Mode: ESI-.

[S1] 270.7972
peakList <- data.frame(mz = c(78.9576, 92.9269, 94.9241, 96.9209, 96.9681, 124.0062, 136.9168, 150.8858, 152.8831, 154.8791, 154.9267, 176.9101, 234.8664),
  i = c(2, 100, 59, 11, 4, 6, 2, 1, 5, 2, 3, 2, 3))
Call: Reads as inorganic or metal-containing ion.

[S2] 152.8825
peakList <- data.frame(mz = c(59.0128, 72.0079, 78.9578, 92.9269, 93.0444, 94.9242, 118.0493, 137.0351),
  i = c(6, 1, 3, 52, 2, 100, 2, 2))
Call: Reads as inorganic or metal-containing ion. A better scan would help confirm this.

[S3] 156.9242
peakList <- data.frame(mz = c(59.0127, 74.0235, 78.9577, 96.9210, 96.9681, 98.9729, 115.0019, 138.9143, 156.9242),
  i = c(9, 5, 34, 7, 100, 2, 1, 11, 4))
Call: Reads as inorganic or metal-containing ion.

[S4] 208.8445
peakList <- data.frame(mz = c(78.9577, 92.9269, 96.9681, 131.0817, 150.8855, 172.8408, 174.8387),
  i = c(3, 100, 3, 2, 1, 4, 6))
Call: Reads as inorganic or metal-containing ion.

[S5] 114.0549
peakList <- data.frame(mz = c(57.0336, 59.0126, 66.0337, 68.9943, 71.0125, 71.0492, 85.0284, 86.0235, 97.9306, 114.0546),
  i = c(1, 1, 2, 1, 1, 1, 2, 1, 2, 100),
  annotation = c("C3H5O- loss of C2H3NO", "C2H3O2- loss of C3H5N", "C4H4N- loss of CH4O2", NA, "C3H3O2- loss of C2H5N", "C4H7O- loss of HNCO", "C4H5O2- loss of CH3N", "C3H4NO2- loss of C2H4", NA, "C5H8NO2- precursor"))
Call: Likely formula C5H9NO2 ([M-H]-, ion C5H8NO2-).
Chance of each structure for C5H9NO2 [M-H]-: Proline, O=C(O)C1CCCN1 (0.19); Allylglycine, C=CCC(N)C(=O)O (0.05); not listed (0.76)

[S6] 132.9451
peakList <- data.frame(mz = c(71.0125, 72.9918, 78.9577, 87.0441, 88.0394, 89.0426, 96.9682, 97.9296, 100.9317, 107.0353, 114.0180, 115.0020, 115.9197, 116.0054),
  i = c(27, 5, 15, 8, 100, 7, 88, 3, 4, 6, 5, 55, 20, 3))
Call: Reads as inorganic or metal-containing ion. A better scan would help confirm this.

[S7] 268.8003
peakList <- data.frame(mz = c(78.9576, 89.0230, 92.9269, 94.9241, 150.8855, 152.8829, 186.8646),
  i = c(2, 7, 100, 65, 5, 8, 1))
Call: Reads as inorganic or metal-containing ion.

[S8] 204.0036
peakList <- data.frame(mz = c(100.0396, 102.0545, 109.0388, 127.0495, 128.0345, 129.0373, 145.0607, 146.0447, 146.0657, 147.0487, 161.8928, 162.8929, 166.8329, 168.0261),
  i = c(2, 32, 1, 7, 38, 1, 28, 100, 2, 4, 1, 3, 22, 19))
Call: Losses from the precursor: HCl to 168.0261.

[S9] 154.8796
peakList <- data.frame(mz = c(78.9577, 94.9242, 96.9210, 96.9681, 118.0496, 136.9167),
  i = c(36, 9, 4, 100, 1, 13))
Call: Reads as inorganic or metal-containing ion.

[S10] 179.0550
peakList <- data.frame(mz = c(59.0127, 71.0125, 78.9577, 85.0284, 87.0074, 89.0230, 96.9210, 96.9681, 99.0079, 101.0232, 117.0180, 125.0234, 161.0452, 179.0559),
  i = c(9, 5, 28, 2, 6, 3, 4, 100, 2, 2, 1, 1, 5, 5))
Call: Ion formula C6H11O6-; adduct and structure open. Much of the strong signal is not assigned to this ion.

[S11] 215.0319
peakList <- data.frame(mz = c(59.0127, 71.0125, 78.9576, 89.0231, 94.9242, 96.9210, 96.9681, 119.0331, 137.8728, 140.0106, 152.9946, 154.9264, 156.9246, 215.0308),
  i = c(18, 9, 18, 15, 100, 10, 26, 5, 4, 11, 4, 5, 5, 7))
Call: Reads as inorganic or metal-containing ion.

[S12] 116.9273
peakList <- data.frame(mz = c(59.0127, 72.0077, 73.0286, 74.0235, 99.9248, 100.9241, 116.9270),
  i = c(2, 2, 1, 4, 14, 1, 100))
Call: No confident match or formula.

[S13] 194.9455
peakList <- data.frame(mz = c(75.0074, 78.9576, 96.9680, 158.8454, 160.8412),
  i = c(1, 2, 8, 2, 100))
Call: Reads as inorganic or metal-containing ion.

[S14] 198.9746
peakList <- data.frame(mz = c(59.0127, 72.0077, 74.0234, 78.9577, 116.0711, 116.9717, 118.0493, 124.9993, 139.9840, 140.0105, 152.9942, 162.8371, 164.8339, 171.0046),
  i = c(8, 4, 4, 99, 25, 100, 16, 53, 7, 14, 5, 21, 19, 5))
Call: Unknown.

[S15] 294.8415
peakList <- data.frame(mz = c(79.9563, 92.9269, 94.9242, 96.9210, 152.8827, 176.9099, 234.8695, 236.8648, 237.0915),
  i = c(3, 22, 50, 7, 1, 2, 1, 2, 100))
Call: Reads as inorganic or metal-containing ion.

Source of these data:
Source given for the study: Rattus norvegicus
MS platform: Thermo Q Exactive HF-X Orbitrap
Sample metadata: method: negative ion mode, reversed phase HSS T3; chromatography: Reversed phase; ACQUITY UPLC HSS T3 (100 x 2.1mm,1.8um); material: Rat H9C2 cell line
Dataset: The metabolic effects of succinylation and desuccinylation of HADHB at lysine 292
